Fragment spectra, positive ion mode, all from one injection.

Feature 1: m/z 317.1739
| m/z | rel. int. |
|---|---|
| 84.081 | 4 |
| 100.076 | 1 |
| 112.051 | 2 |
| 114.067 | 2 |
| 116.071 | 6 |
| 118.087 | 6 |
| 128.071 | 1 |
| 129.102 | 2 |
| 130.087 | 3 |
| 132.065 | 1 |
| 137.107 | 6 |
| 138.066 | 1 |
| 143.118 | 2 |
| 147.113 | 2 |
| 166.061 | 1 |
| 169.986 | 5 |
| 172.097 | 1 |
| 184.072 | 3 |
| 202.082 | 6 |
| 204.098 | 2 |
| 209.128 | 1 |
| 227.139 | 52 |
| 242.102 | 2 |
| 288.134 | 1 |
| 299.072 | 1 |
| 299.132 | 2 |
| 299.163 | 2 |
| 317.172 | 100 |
Low-mass fragments fit 137.107 C8H13N2+, 118.087 C5H12NO2+, 116.071 C5H10NO2+, 84.081 C5H10N+. Retention time: 0.3 min.

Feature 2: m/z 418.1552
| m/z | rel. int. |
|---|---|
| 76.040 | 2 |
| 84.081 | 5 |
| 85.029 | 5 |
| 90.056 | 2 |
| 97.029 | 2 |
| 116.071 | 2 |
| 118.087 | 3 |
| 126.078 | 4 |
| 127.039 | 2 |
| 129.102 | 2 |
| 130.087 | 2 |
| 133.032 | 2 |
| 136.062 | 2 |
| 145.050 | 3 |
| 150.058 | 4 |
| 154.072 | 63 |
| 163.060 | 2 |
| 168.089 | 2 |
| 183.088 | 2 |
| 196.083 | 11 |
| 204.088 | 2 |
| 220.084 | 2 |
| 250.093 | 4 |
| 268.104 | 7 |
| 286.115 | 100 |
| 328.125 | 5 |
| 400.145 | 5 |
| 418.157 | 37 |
C15H24N5O9+; most likely C15H23N5O9 as [M+H]+. No structure assigned. Confidence 0.78. Retention time: 0.3 min.
Peak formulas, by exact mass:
418.157: C15H24N5O9+ precursor
400.145: C15H22N5O8+ (loss of H2O)
328.125: C12H18N5O6+ (loss of C3H6O3)
286.115: C10H16N5O5+ (loss of C5H8O4)
196.083: C7H10N5O2+
154.072: C5H8N5O+
85.029: C4H5O2+
84.081: C5H10N+

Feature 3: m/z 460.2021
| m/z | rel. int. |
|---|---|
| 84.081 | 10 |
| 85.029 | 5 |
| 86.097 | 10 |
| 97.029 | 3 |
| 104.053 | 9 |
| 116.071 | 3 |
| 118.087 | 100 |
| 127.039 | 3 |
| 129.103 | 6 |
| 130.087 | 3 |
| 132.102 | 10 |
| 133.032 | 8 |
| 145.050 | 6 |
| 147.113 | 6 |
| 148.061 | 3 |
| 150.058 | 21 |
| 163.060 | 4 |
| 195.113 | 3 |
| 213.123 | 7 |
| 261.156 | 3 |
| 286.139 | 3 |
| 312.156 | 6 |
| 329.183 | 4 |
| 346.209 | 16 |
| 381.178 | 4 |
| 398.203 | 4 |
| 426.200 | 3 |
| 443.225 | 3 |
Tentative composition C17H34NO13+. Confidence 0.56. Retention time: 0.4 min.
Peak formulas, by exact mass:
398.203: C16H32NO10+ (loss of CH2O3)
145.050: C6H9O4+
85.029: C4H5O2+

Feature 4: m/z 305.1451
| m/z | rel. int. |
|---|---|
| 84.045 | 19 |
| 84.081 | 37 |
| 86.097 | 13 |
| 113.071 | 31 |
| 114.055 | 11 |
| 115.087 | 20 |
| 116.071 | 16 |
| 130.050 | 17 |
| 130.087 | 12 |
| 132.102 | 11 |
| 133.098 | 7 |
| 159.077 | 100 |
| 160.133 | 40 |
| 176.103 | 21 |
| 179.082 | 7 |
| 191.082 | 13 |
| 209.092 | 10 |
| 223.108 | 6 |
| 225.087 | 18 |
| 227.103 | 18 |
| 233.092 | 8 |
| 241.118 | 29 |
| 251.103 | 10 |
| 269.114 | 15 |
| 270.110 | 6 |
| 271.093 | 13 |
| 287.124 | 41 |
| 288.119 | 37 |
Tentative composition C11H21N4O6+. Confidence 0.57. Retention time: 0.4 min.
Candidates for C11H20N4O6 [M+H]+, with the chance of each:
gamma-glutamylcitrulline, NC(=O)NCCCC(NC(=O)CCC(N)C(=O)O)C(=O)O (0.48)
none of these (0.52)
Peak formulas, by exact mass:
288.119: C11H18N3O6+ (loss of NH3)
270.110: C11H16N3O5+ (loss of H2O + NH3)
227.103: C10H15N2O4+ (loss of CH6N2O2)
225.087: C10H13N2O4+ (loss of CH8N2O2)
209.092: C10H13N2O3+ (loss of CH8N2O3)
191.082: C10H11N2O2+ (loss of CH10N2O4)
179.082: C9H11N2O2+ (loss of C2H10N2O4)
176.103: C6H14N3O3+ (loss of C5H7NO3)
160.133: C8H18NO2+ (loss of C3H3N3O4)
159.077: C6H11N2O3+ (loss of C5H10N2O3)
133.098: C5H13N2O2+ (loss of C6H8N2O4)
132.102: C6H14NO2+ (loss of C5H7N3O4)
130.087: C6H12NO2+ (loss of C5H9N3O4)
130.050: C5H8NO3+ (loss of C6H13N3O3)
116.071: C5H10NO2+ (loss of C6H11N3O4)
115.087: C5H11N2O+ (loss of C6H10N2O5)
114.055: C5H8NO2+ (loss of C6H13N3O4)
113.071: C5H9N2O+ (loss of C6H12N2O5)
86.097: C5H12N+
84.081: C5H10N+
84.045: C4H6NO+

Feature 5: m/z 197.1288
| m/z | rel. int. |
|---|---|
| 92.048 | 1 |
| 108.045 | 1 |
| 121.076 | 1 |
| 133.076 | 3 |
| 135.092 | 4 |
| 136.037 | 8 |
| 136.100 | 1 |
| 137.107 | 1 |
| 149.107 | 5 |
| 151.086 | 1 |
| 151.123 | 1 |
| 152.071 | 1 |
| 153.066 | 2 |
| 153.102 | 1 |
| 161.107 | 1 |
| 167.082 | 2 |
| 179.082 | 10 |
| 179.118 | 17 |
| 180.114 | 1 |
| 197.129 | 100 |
C10H17N2O2+; most likely C10H16N2O2 as [M+H]+. No structure assigned. Confidence 0.77. Retention time: 0.4 min.
Candidates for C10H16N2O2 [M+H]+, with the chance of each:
2-[3-amino-N-(2-hydroxyethyl)anilino]ethanol, Nc1cccc(N(CCO)CCO)c1 (0.06)
2-[6-ethyl-5-(2-hydroxyethyl)pyrazin-2-yl]ethanol, CCc1nc(CCO)cnc1CCO (0.06)
none of these (0.88)
Peak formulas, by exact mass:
197.129: C10H17N2O2+ precursor
179.118: C10H15N2O+ (loss of H2O)
167.082: C8H11N2O2+ (loss of C2H6)
161.107: C10H13N2+ (loss of 2 H2O)
153.066: C7H9N2O2+ (loss of C3H8)
152.071: C8H10NO2+ (loss of C2H7N)
151.086: C8H11N2O+ (loss of C2H6O)
149.107: C9H13N2+ (loss of CH4O2)
137.107: C8H13N2+ (loss of C2H4O2)
135.092: C8H11N2+ (loss of C2H6O2)
133.076: C8H9N2+ (loss of C2H8O2)
121.076: C7H9N2+ (loss of C3H8O2)

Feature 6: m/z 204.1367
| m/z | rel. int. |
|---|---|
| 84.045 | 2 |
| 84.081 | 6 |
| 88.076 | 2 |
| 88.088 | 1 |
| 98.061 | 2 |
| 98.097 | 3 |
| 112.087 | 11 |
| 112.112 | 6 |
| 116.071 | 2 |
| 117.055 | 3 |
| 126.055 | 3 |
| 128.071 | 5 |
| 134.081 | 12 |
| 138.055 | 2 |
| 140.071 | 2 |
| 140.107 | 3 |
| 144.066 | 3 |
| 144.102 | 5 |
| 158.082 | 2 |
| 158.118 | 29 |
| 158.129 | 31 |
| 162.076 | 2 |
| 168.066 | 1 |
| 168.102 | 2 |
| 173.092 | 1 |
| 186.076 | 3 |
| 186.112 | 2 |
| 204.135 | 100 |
Low-mass fragments fit 158.082 C7H12NO3+, 140.107 C8H14NO+, 116.071 C5H10NO2+, 112.112 C7H14N+, 98.097 C6H12N+, 98.061 C5H8NO+, 88.076 C4H10NO+, 84.081 C5H10N+, 84.045 C4H6NO+. Retention time: 0.4 min.

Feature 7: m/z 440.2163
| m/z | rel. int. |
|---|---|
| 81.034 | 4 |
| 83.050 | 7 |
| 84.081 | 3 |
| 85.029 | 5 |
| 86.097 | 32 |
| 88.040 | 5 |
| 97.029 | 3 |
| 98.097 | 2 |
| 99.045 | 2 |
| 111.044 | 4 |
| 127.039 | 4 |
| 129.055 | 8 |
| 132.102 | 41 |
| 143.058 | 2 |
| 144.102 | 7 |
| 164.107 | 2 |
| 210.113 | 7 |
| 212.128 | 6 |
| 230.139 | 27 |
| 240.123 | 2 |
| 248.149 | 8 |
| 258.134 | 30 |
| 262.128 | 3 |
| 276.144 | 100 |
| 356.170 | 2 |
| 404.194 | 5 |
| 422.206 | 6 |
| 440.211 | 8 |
Low-mass fragments fit 144.102 C7H14NO2+, 132.102 C6H14NO2+, 129.055 C6H9O3+, 88.040 C3H6NO2+, 86.097 C5H12N+, 83.050 C5H7O+. Retention time: 0.5 min.

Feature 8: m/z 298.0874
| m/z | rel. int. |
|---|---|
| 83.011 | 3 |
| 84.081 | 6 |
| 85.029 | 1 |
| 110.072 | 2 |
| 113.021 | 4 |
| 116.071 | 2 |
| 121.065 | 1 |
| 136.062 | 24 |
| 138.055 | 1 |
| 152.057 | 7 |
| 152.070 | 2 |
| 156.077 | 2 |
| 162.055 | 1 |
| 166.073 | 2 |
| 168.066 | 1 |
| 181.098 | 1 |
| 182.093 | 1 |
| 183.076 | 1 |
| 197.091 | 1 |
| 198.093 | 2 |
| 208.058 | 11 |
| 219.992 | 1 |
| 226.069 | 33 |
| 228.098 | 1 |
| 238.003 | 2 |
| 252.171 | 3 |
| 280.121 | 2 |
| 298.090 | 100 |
Low-mass fragments fit 156.077 C6H10N3O2+, 84.081 C5H10N+. Retention time: 0.6 min.

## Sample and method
Sample origin: Mus musculus
Mass spectrometer: Q Exactive
Preparation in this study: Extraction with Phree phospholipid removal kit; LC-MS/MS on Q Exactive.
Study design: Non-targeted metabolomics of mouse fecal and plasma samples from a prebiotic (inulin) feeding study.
Extract: Phree phospholipid removal kit
Treatment: inulin prebiotic
Material: feces
Dataset: Plasma and Fecal Samples
Keywords: metabolomics, plasma
MassIVE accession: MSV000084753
